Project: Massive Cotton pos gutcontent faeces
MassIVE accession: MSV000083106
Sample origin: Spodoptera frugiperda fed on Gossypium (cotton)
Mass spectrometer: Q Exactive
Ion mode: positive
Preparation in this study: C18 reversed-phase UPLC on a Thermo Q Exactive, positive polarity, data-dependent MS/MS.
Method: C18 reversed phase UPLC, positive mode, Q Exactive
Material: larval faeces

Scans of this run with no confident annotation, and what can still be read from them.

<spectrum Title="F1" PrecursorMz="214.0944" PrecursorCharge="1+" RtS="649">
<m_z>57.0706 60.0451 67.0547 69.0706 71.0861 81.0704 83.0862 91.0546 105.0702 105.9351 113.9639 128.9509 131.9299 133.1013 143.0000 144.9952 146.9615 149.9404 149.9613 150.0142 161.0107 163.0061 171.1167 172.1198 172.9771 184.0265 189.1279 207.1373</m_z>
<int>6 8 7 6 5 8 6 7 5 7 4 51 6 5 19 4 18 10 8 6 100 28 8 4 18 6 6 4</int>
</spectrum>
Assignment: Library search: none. No formula scored well. By mass alone: 91.0546 C7H7+, 83.0862 C6H11+, 81.0704 C6H9+, 71.0861 C5H11+, 69.0706 C5H9+, 67.0547 C5H7+, 60.0451 C2H6NO+, 57.0706 C4H9+.

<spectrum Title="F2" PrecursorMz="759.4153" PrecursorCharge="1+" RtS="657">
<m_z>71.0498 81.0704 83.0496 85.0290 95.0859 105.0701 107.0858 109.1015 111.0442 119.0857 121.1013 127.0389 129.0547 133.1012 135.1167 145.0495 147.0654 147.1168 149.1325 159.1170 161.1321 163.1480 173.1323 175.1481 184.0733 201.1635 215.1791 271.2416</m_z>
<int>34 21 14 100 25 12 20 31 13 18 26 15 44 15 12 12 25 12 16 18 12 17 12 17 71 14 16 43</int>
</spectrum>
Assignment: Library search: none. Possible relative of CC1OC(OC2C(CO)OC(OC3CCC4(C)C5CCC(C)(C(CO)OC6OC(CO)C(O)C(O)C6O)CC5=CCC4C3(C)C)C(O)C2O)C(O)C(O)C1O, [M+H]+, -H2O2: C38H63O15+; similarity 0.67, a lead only. Candidate ion formulas, none certain: C38H63O15+ 0.69. If right, neutral C38H62O15, [M+H]+. Under C38H63O15+: assigned ions: 215.1791 C16H23+, 201.1635 C15H21+, 175.1481 C13H19+, 173.1323 C13H17+, 163.1480 C12H19+, 161.1321 C12H17+, 159.1170 C12H15+, 149.1325 C11H17+, 147.1168 C11H15+, 147.0654 C6H11O4+, 145.0495 C6H9O4+, 135.1167 C10H15+, 133.1012 C10H13+, 129.0547 C6H9O3+, 127.0389 C6H7O3+, 121.1013 C9H13+, 119.0857 C9H11+, 111.0442 C6H7O2+, 109.1015 C8H13+, 107.0858 C8H11+, 105.0701 C8H9+, 95.0859 C7H11+, 85.0290 C4H5O2+, 83.0496 C5H7O+, 81.0704 C6H9+, 71.0498 C4H7O+.

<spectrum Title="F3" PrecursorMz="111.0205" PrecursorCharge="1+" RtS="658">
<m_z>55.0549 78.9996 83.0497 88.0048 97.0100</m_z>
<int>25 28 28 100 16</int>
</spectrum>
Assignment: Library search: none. No formula scored well.

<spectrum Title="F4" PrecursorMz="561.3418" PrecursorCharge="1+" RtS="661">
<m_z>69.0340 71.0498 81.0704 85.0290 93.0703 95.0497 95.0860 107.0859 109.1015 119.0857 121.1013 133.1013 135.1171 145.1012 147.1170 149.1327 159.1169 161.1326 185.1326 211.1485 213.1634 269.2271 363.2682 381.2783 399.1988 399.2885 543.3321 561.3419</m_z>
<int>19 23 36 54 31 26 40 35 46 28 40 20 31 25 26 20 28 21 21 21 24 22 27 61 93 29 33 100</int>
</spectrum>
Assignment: Best ion formula, uncertain: C32H49O8+.
Peak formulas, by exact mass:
  m/z 561.3419 C32H49O8+ precursor
  m/z 543.3321 C32H47O7+ (H2O lost)
  m/z 381.2783 C26H37O2+ (C6H12O6 lost)
  m/z 363.2682 C26H35O+ (C6H14O7 lost)
  m/z 269.2271 C20H29+
  m/z 213.1634 C16H21+
  m/z 211.1485 C16H19+
  m/z 185.1326 C14H17+
  m/z 161.1326 C12H17+
  m/z 159.1169 C12H15+
  m/z 149.1327 C11H17+
  m/z 147.1170 C11H15+
  m/z 145.1012 C11H13+
  m/z 135.1171 C10H15+
  m/z 133.1013 C10H13+
  m/z 121.1013 C9H13+
  m/z 119.0857 C9H11+
  m/z 109.1015 C8H13+
  m/z 107.0859 C8H11+
  m/z 95.0860 C7H11+
  m/z 95.0497 C6H7O+
  m/z 93.0703 C7H9+
  m/z 85.0290 C4H5O2+
  m/z 81.0704 C6H9+
  m/z 71.0498 C4H7O+
  m/z 69.0340 C4H5O+

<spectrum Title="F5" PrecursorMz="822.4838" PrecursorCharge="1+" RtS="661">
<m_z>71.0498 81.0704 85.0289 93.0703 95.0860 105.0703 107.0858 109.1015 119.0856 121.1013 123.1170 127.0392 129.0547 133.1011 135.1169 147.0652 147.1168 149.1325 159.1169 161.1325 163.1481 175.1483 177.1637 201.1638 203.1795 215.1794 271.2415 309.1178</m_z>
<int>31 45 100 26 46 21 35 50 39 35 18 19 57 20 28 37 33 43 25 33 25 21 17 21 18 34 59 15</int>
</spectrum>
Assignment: Best ion formula, uncertain: C40H72NO16+.
Peak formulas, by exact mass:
  m/z 309.1178 C12H21O9+
  m/z 215.1794 C16H23+
  m/z 203.1795 C15H23+
  m/z 201.1638 C15H21+
  m/z 177.1637 C13H21+
  m/z 175.1483 C13H19+
  m/z 163.1481 C12H19+
  m/z 161.1325 C12H17+
  m/z 159.1169 C12H15+
  m/z 149.1325 C11H17+
  m/z 147.1168 C11H15+
  m/z 147.0652 C6H11O4+
  m/z 135.1169 C10H15+
  m/z 133.1011 C10H13+
  m/z 129.0547 C6H9O3+
  m/z 127.0392 C6H7O3+
  m/z 123.1170 C9H15+
  m/z 121.1013 C9H13+
  m/z 119.0856 C9H11+
  m/z 109.1015 C8H13+
  m/z 107.0858 C8H11+
  m/z 105.0703 C8H9+
  m/z 95.0860 C7H11+
  m/z 93.0703 C7H9+
  m/z 85.0289 C4H5O2+
  m/z 81.0704 C6H9+
  m/z 71.0498 C4H7O+

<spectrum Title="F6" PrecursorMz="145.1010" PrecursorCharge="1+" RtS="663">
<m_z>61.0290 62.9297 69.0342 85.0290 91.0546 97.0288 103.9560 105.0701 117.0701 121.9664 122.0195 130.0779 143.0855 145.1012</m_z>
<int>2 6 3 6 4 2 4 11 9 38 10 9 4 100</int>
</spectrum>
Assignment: Ion formula C11H13+; adduct and structure open. Possibly formed in the source.

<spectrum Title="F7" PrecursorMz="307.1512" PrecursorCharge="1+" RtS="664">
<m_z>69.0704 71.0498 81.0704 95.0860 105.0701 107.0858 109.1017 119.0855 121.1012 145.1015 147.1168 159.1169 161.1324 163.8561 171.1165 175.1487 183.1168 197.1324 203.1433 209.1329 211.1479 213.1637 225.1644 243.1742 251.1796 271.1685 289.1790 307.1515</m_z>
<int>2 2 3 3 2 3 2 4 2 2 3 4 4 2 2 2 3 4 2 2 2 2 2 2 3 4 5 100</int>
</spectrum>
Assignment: Best ion formula, uncertain: C15H24NaO5+.
Peak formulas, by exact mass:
  m/z 307.1515 C15H24NaO5+ precursor
  m/z 203.1433 C14H19O+ (CH5NaO4 lost)
  m/z 183.1168 C14H15+ (CH9NaO5 lost)
  m/z 175.1487 C13H19+ (C2H5NaO5 lost)
  m/z 171.1165 C13H15+ (C2H9NaO5 lost)
  m/z 161.1324 C12H17+ (C3H7NaO5 lost)
  m/z 159.1169 C12H15+ (C3H9NaO5 lost)
  m/z 147.1168 C11H15+ (C4H9NaO5 lost)
  m/z 145.1015 C11H13+ (C4H11NaO5 lost)
  m/z 121.1012 C9H13+ (C6H11NaO5 lost)
  m/z 119.0855 C9H11+ (C6H13NaO5 lost)
  m/z 109.1017 C8H13+ (C7H11NaO5 lost)
  m/z 107.0858 C8H11+
  m/z 105.0701 C8H9+
  m/z 95.0860 C7H11+
  m/z 81.0704 C6H9+
  m/z 71.0498 C4H7O+
  m/z 69.0704 C5H9+

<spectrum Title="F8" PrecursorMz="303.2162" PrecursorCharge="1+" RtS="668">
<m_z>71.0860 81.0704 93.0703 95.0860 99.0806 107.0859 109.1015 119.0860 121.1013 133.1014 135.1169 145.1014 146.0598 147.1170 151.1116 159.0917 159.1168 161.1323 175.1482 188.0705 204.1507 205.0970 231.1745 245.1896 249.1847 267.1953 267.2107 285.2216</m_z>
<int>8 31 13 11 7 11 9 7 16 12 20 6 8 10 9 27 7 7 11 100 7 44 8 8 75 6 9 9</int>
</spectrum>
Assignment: C16H31O5+; most likely C16H30O5 as [M+H]+. No structure assigned.
Peak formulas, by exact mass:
  m/z 267.1953 C16H27O3+ (2 H2O lost)
  m/z 249.1847 C16H25O2+ (3 H2O lost)
  m/z 231.1745 C16H23O+ (H8O4 lost)
  m/z 175.1482 C13H19+ (C3H12O5 lost)
  m/z 161.1323 C12H17+ (C4H14O5 lost)
  m/z 159.1168 C12H15+ (C4H16O5 lost)
  m/z 151.1116 C10H15O+ (C6H16O4 lost)
  m/z 147.1170 C11H15+ (C5H16O5 lost)
  m/z 145.1014 C11H13+ (C5H18O5 lost)
  m/z 135.1169 C10H15+ (C6H16O5 lost)
  m/z 133.1014 C10H13+ (C6H18O5 lost)
  m/z 121.1013 C9H13+ (C7H18O5 lost)
  m/z 119.0860 C9H11+ (C7H20O5 lost)
  m/z 109.1015 C8H13+ (C8H18O5 lost)
  m/z 107.0859 C8H11+ (C8H20O5 lost)
  m/z 99.0806 C6H11O+
  m/z 95.0860 C7H11+
  m/z 93.0703 C7H9+
  m/z 81.0704 C6H9+
  m/z 71.0860 C5H11+

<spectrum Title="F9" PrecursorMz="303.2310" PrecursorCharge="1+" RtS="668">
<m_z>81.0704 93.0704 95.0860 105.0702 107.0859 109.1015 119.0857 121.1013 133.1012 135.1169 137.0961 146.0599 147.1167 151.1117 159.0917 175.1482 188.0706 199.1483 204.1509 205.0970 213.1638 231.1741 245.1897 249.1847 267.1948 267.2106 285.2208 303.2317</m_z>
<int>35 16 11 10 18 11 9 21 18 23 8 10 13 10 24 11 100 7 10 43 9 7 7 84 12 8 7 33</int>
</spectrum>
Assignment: Ion formula C20H31O2+; adduct and structure open.
Peak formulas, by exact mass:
  m/z 303.2317 C20H31O2+ precursor
  m/z 267.2106 C20H27+ (2 H2O lost)
  m/z 249.1847 C16H25O2+ (C4H6 lost)
  m/z 245.1897 C17H25O+ (C3H6O lost)
  m/z 231.1741 C16H23O+ (C4H8O lost)
  m/z 213.1638 C16H21+ (C4H10O2 lost)
  m/z 204.1509 C14H20O+•
  m/z 199.1483 C15H19+ (C5H12O2 lost)
  m/z 175.1482 C13H19+ (C7H12O2 lost)
  m/z 151.1117 C10H15O+ (C10H16O lost)
  m/z 147.1167 C11H15+ (C9H16O2 lost)
  m/z 137.0961 C9H13O+ (C11H18O lost)
  m/z 135.1169 C10H15+ (C10H16O2 lost)
  m/z 133.1012 C10H13+ (C10H18O2 lost)
  m/z 121.1013 C9H13+ (C11H18O2 lost)
  m/z 119.0857 C9H11+ (C11H20O2 lost)
  m/z 109.1015 C8H13+ (C12H18O2 lost)
  m/z 107.0859 C8H11+ (C12H20O2 lost)
  m/z 105.0702 C8H9+ (C12H22O2 lost)
  m/z 95.0860 C7H11+
  m/z 93.0704 C7H9+
  m/z 81.0704 C6H9+

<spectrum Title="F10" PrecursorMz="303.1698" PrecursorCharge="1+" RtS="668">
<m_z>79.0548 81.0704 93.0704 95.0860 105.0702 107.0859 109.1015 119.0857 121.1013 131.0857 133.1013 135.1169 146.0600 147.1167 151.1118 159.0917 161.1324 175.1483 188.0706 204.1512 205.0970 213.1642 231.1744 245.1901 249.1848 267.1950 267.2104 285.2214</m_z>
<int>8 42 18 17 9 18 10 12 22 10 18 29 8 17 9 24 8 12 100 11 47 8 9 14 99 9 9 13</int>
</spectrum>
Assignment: C17H23N2O3+; most likely C17H22N2O3 as [M+H]+. No structure assigned.
Peak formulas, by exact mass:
  m/z 231.1744 C16H23O+ (CN2O2 lost)
  m/z 213.1642 C16H21+ (CH2N2O3 lost)
  m/z 205.0970 C11H13N2O2+ (C6H10O lost)
  m/z 204.1512 C14H20O+•
  m/z 188.0706 C11H10NO2+ (C6H13NO lost)
  m/z 175.1483 C13H19+ (C4H4N2O3 lost)
  m/z 161.1324 C12H17+ (C5H6N2O3 lost)
  m/z 159.0917 C10H11N2+ (C7H12O3 lost)
  m/z 151.1118 C10H15O+ (C7H8N2O2 lost)
  m/z 147.1167 C11H15+ (C6H8N2O3 lost)
  m/z 146.0600 C9H8NO+ (C8H15NO2 lost)
  m/z 135.1169 C10H15+ (C7H8N2O3 lost)
  m/z 133.1013 C10H13+ (C7H10N2O3 lost)
  m/z 131.0857 C10H11+ (C7H12N2O3 lost)
  m/z 121.1013 C9H13+ (C8H10N2O3 lost)
  m/z 119.0857 C9H11+ (C8H12N2O3 lost)
  m/z 109.1015 C8H13+ (C9H10N2O3 lost)
  m/z 107.0859 C8H11+ (C9H12N2O3 lost)
  m/z 105.0702 C8H9+ (C9H14N2O3 lost)
  m/z 95.0860 C7H11+
  m/z 93.0704 C7H9+
  m/z 81.0704 C6H9+
  m/z 79.0548 C6H7+

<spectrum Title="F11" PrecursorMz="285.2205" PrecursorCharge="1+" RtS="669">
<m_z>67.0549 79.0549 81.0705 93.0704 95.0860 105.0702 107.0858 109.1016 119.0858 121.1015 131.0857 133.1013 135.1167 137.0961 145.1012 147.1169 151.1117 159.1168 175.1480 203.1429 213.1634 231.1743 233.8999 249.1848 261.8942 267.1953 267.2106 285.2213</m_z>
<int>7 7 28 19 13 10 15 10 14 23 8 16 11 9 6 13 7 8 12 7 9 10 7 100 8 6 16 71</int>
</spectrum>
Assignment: Ion formula C20H29O+; adduct and structure open.
Peak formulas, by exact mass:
  m/z 285.2213 C20H29O+ precursor
  m/z 267.2106 C20H27+ (H2O lost)
  m/z 231.1743 C16H23O+ (C4H6 lost)
  m/z 213.1634 C16H21+ (C4H8O lost)
  m/z 203.1429 C14H19O+ (C6H10 lost)
  m/z 175.1480 C13H19+ (C7H10O lost)
  m/z 159.1168 C12H15+ (C8H14O lost)
  m/z 151.1117 C10H15O+ (C10H14 lost)
  m/z 147.1169 C11H15+ (C9H14O lost)
  m/z 145.1012 C11H13+ (C9H16O lost)
  m/z 137.0961 C9H13O+ (C11H16 lost)
  m/z 135.1167 C10H15+ (C10H14O lost)
  m/z 133.1013 C10H13+ (C10H16O lost)
  m/z 131.0857 C10H11+ (C10H18O lost)
  m/z 121.1015 C9H13+ (C11H16O lost)
  m/z 119.0858 C9H11+ (C11H18O lost)
  m/z 109.1016 C8H13+ (C12H16O lost)
  m/z 107.0858 C8H11+ (C12H18O lost)
  m/z 105.0702 C8H9+ (C12H20O lost)
  m/z 95.0860 C7H11+ (C13H18O lost)
  m/z 93.0704 C7H9+ (C13H20O lost)
  m/z 81.0705 C6H9+
  m/z 79.0549 C6H7+
  m/z 67.0549 C5H7+

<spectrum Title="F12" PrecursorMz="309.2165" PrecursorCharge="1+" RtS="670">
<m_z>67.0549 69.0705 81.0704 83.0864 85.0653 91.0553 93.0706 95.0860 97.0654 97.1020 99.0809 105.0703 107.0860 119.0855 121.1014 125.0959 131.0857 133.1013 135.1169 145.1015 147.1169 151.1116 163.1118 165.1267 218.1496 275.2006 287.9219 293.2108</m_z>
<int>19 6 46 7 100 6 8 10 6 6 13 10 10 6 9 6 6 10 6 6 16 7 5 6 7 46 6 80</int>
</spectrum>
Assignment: Best ion formula, uncertain: C17H29N2O3+.
Peak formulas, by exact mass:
  m/z 163.1118 C11H15O+ (C6H14N2O2 lost)
  m/z 151.1116 C10H15O+ (C7H14N2O2 lost)
  m/z 147.1169 C11H15+ (C6H14N2O3 lost)
  m/z 145.1015 C11H13+ (C6H16N2O3 lost)
  m/z 135.1169 C10H15+ (C7H14N2O3 lost)
  m/z 133.1013 C10H13+ (C7H16N2O3 lost)
  m/z 131.0857 C10H11+ (C7H18N2O3 lost)
  m/z 125.0959 C8H13O+ (C9H16N2O2 lost)
  m/z 121.1014 C9H13+ (C8H16N2O3 lost)
  m/z 119.0855 C9H11+ (C8H18N2O3 lost)
  m/z 107.0860 C8H11+
  m/z 105.0703 C8H9+
  m/z 99.0809 C6H11O+
  m/z 97.1020 C7H13+
  m/z 97.0654 C6H9O+
  m/z 95.0860 C7H11+
  m/z 93.0706 C7H9+
  m/z 91.0553 C7H7+
  m/z 85.0653 C5H9O+
  m/z 83.0864 C6H11+
  m/z 81.0704 C6H9+
  m/z 69.0705 C5H9+
  m/z 67.0549 C5H7+

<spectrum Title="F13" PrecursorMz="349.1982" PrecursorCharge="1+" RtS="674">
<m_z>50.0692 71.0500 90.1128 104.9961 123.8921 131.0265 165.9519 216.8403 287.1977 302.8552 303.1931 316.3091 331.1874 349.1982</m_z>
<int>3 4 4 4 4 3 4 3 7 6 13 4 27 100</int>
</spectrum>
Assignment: Best ion formula, uncertain: C18H30NaO5+.

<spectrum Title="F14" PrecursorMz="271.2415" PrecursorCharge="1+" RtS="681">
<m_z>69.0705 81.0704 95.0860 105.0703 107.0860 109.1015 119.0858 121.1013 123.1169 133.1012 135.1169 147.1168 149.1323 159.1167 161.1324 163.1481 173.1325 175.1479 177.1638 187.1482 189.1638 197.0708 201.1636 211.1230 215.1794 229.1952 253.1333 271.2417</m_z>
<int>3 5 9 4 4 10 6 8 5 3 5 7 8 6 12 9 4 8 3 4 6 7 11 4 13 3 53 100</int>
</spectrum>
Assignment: Best ion formula, uncertain: C20H31+.
Peak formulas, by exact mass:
  m/z 271.2417 C20H31+ precursor
  m/z 229.1952 C17H25+ (C3H6 lost)
  m/z 215.1794 C16H23+ (C4H8 lost)
  m/z 201.1636 C15H21+ (C5H10 lost)
  m/z 189.1638 C14H21+ (C6H10 lost)
  m/z 187.1482 C14H19+ (C6H12 lost)
  m/z 177.1638 C13H21+ (C7H10 lost)
  m/z 175.1479 C13H19+ (C7H12 lost)
  m/z 173.1325 C13H17+ (C7H14 lost)
  m/z 163.1481 C12H19+ (C8H12 lost)
  m/z 161.1324 C12H17+ (C8H14 lost)
  m/z 159.1167 C12H15+ (C8H16 lost)
  m/z 149.1323 C11H17+ (C9H14 lost)
  m/z 147.1168 C11H15+ (C9H16 lost)
  m/z 135.1169 C10H15+ (C10H16 lost)
  m/z 133.1012 C10H13+ (C10H18 lost)
  m/z 123.1169 C9H15+ (C11H16 lost)
  m/z 121.1013 C9H13+ (C11H18 lost)
  m/z 119.0858 C9H11+ (C11H20 lost)
  m/z 109.1015 C8H13+ (C12H18 lost)
  m/z 107.0860 C8H11+ (C12H20 lost)
  m/z 105.0703 C8H9+ (C12H22 lost)
  m/z 95.0860 C7H11+ (C13H20 lost)
  m/z 81.0704 C6H9+ (C14H22 lost)
  m/z 69.0705 C5H9+

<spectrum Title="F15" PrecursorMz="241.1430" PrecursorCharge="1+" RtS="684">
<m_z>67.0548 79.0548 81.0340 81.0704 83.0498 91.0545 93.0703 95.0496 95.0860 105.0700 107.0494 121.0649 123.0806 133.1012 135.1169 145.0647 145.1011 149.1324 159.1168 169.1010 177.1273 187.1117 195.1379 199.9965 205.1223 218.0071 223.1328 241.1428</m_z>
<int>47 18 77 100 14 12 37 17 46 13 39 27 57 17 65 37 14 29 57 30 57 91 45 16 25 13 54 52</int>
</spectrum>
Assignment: Tentatively the lipid FA 13:3;O2 (C13H20O4, [M+H]+).
Peak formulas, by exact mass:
  m/z 241.1428 C13H21O4+ precursor
  m/z 223.1328 C13H19O3+ (H2O lost)
  m/z 205.1223 C13H17O2+ (2 H2O lost)
  m/z 195.1379 C12H19O2+ (CH2O2 lost)
  m/z 187.1117 C13H15O+ (3 H2O lost)
  m/z 177.1273 C12H17O+ (CH2O2 + H2O lost)
  m/z 169.1010 C13H13+ (H8O4 lost)
  m/z 159.1168 C12H15+ (CH6O4 lost)
  m/z 149.1324 C11H17+ (C2H4O4 lost)
  m/z 145.1011 C11H13+ (C2H8O4 lost)
  m/z 145.0647 C10H9O+ (C3H12O3 lost)
  m/z 135.1169 C10H15+ (C3H6O4 lost)
  m/z 133.1012 C10H13+ (C3H8O4 lost)
  m/z 123.0806 C8H11O+ (C5H10O3 lost)
  m/z 121.0649 C8H9O+ (C5H12O3 lost)
  m/z 107.0494 C7H7O+ (C6H14O3 lost)
  m/z 105.0700 C8H9+ (C5H12O4 lost)
  m/z 95.0860 C7H11+ (C6H10O4 lost)
  m/z 95.0496 C6H7O+ (C7H14O3 lost)
  m/z 93.0703 C7H9+ (C6H12O4 lost)
  m/z 91.0545 C7H7+ (C6H14O4 lost)
  m/z 83.0498 C5H7O+ (C8H14O3 lost)
  m/z 81.0704 C6H9+ (C7H12O4 lost)
  m/z 81.0340 C5H5O+ (C8H16O3 lost)
  m/z 79.0548 C6H7+ (C7H14O4 lost)
  m/z 67.0548 C5H7+ (C8H14O4 lost)

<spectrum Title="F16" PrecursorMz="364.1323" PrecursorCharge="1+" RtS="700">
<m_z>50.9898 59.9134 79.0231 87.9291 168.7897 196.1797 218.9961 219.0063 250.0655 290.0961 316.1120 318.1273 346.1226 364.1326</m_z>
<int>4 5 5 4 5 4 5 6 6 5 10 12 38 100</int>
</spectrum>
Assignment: Best ion formula, uncertain: C17H22N3O4S+.
Peak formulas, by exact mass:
  m/z 364.1326 C17H22N3O4S+ precursor
  m/z 346.1226 C17H20N3O3S+ (H2O lost)
  m/z 318.1273 C16H20N3O2S+ (CH2O2 lost)
  m/z 316.1120 C16H18N3O2S+ (CH4O2 lost)
  m/z 290.0961 C14H16N3O2S+ (C3H6O2 lost)
  m/z 250.0655 C11H12N3O2S+ (C6H10O2 lost)
  m/z 50.9898 H3OS+
Ranked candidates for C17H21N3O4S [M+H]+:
  16% CC1(C)Cc2c(C#N)c(SCC(=O)O)nc(N3CCOCC3)c2CO1
  84% not listed

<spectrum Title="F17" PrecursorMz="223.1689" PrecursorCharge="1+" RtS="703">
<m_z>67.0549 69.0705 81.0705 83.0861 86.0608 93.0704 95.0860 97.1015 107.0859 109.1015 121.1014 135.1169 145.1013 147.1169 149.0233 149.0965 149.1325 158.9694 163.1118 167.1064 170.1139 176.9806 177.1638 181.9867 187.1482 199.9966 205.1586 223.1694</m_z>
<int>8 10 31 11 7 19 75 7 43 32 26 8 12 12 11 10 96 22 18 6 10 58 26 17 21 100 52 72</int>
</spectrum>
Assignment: C14H23O2+; most likely C14H22O2 as [M+H]+. No structure assigned.
Peak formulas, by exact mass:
  m/z 223.1694 C14H23O2+ precursor
  m/z 205.1586 C14H21O+ (H2O lost)
  m/z 187.1482 C14H19+ (2 H2O lost)
  m/z 177.1638 C13H21+ (CH2O2 lost)
  m/z 167.1064 C10H15O2+ (C4H8 lost)
  m/z 163.1118 C11H15O+ (C3H8O lost)
  m/z 149.1325 C11H17+ (C3H6O2 lost)
  m/z 149.0965 C10H13O+ (C4H10O lost)
  m/z 147.1169 C11H15+ (C3H8O2 lost)
  m/z 145.1013 C11H13+ (C3H10O2 lost)
  m/z 135.1169 C10H15+ (C4H8O2 lost)
  m/z 121.1014 C9H13+ (C5H10O2 lost)
  m/z 109.1015 C8H13+ (C6H10O2 lost)
  m/z 107.0859 C8H11+ (C6H12O2 lost)
  m/z 97.1015 C7H13+ (C7H10O2 lost)
  m/z 95.0860 C7H11+ (C7H12O2 lost)
  m/z 93.0704 C7H9+ (C7H14O2 lost)
  m/z 83.0861 C6H11+ (C8H12O2 lost)
  m/z 81.0705 C6H9+ (C8H14O2 lost)
  m/z 69.0705 C5H9+ (C9H14O2 lost)
  m/z 67.0549 C5H7+ (C9H16O2 lost)
Ranked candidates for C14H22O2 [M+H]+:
  39% CC1C(=O)OC2CC(C)(C3CCC3)CCC21
  61% not listed

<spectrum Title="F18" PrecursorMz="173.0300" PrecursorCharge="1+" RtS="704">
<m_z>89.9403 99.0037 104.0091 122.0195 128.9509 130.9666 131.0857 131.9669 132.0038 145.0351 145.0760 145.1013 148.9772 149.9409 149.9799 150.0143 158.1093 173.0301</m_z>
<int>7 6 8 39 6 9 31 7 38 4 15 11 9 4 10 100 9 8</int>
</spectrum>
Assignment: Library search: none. No formula scored well.

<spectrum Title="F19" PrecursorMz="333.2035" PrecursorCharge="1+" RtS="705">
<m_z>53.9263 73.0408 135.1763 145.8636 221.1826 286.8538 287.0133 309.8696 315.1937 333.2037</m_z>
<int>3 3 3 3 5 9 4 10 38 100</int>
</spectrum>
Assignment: Best ion formula, uncertain: C18H30NaO4+. This ion alone may not settle the call.
Peak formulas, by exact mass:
  m/z 333.2037 C18H30NaO4+ precursor
  m/z 315.1937 C18H28NaO3+ (H2O lost)
